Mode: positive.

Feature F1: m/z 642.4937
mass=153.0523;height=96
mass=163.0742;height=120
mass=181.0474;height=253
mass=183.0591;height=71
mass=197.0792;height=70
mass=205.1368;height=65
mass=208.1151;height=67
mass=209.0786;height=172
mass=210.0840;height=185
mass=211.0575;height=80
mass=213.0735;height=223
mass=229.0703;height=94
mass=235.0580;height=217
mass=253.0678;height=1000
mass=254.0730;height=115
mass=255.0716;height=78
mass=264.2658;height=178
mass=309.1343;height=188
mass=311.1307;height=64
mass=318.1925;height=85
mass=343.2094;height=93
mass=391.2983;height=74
Tentative composition C36H68NO8+. A better scan would help confirm this. Much of the strong signal is not assigned to this ion. Observed at 10.0 min.

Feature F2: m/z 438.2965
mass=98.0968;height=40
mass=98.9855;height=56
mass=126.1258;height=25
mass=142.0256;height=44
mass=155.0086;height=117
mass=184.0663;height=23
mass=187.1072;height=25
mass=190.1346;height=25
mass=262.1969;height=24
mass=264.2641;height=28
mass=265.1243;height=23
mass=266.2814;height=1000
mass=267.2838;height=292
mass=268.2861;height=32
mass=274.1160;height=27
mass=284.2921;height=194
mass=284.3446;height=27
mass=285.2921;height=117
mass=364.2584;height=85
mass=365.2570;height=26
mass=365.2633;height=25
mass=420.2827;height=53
Ion formula C21H45NO6P+; adduct and structure open. Observed at 6.1 min.

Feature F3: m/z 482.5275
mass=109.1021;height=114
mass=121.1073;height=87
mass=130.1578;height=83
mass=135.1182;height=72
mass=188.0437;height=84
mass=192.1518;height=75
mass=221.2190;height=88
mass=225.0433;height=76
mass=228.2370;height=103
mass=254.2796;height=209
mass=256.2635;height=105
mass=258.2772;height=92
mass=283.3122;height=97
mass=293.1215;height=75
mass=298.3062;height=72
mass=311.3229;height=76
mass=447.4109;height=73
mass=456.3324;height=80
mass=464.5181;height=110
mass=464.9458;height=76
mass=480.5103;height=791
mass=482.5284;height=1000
Ion formula C32H68NO+; adduct and structure open. A better scan would help confirm this. Observed at 9.9 min.

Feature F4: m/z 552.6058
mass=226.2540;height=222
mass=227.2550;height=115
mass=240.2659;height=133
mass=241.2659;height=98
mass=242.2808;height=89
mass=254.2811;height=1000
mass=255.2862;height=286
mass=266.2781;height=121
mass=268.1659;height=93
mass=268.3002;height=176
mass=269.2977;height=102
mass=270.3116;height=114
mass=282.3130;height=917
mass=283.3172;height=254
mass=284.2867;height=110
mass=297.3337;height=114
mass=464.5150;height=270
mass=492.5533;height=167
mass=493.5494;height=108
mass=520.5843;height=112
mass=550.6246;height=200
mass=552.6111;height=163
Tentative composition C37H78NO+. A better scan would help confirm this. Much of the strong signal is not assigned to this ion. Observed at 12.0 min.

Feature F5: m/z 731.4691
mass=184.0705;height=286
mass=184.1202;height=77
mass=196.1176;height=92 = C7H18NO5+
mass=200.1388;height=108 = C9H18N3O2+
mass=224.9538;height=86
mass=237.1625;height=99
mass=268.2266;height=290 = C16H30NO2+
mass=269.2272;height=209 = C20H29+
mass=327.2205;height=84
mass=345.1491;height=97 = C23H21O3+
mass=374.6507;height=80
mass=382.2680;height=1000
mass=383.2720;height=242
mass=425.5127;height=101
mass=446.3957;height=82 = C24H52N3O4+
mass=450.3329;height=82 = C25H44N3O4+
mass=467.3571;height=285
mass=468.3614;height=81
mass=495.3559;height=249
mass=496.3666;height=108
mass=591.5723;height=90
mass=710.4155;height=100
Ion C38H63N6O8+, likely [M+H]+ of C38H62N6O8; structure open. Class: Polypeptides. A better scan would help confirm this. Observed at 6.8 min.
Structure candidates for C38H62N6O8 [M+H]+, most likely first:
CCCCCCCCCCCCCC(=O)NCC(=O)NC(CC(N)=O)C(=O)NC(C(=O)NC(Cc1ccccc1)C(=O)NC(C)C(=O)O)C(C)CC (in silico) (11%)
none of these (89%)

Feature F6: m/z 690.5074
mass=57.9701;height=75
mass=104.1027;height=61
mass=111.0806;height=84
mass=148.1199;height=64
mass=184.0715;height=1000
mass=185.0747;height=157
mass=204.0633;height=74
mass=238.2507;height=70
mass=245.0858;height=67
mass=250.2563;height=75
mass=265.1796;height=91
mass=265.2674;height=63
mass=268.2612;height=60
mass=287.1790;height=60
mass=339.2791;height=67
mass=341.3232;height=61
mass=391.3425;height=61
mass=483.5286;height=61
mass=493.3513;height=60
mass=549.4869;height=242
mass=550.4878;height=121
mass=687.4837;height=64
Ion formula C37H73NO8P+; adduct and structure open. Observed at 9.6 min.

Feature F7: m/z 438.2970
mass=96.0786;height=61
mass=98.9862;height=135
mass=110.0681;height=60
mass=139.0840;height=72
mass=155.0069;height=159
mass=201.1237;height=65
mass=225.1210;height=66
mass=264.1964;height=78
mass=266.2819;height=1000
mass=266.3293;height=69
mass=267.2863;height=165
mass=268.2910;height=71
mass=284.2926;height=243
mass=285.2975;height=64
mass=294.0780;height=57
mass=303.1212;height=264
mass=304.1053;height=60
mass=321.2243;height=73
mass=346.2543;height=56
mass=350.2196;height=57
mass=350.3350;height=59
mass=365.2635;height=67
Tentative composition C21H45NO6P+. Observed at 6.0 min.

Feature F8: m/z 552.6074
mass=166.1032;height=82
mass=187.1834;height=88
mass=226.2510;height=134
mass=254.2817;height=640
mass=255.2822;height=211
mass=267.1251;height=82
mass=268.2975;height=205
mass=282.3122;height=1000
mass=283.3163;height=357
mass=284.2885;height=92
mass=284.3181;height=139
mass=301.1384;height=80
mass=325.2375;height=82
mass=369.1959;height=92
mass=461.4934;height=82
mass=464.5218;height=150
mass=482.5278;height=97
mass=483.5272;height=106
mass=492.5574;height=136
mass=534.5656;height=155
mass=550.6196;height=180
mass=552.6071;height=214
Ion formula C37H78NO+; adduct and structure open. A better scan would help confirm this. Much of the strong signal is not assigned to this ion. Observed at 12.0 min.

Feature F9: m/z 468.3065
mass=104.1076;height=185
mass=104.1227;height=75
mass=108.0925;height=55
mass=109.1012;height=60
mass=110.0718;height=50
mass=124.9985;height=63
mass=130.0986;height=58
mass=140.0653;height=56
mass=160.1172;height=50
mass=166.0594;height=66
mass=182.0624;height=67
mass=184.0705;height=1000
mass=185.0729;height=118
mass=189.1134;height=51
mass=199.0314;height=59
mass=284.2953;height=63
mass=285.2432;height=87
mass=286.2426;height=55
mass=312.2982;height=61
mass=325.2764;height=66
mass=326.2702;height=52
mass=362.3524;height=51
Ion formula C22H47NO7P+; adduct and structure open. Observed at 5.7 min.

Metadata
Species: Homo sapiens
Instrument: maXis
Preparation in this study: Sputum metabolites extracted with ethyl acetate and methanol; LC-MS/MS on a maXis qTOF; molecular networking in GNPS.
Material: sputum
Clinical group: cystic fibrosis
Study: Rapid Response CF94
Tags: Cystic Fibrosis
Accession: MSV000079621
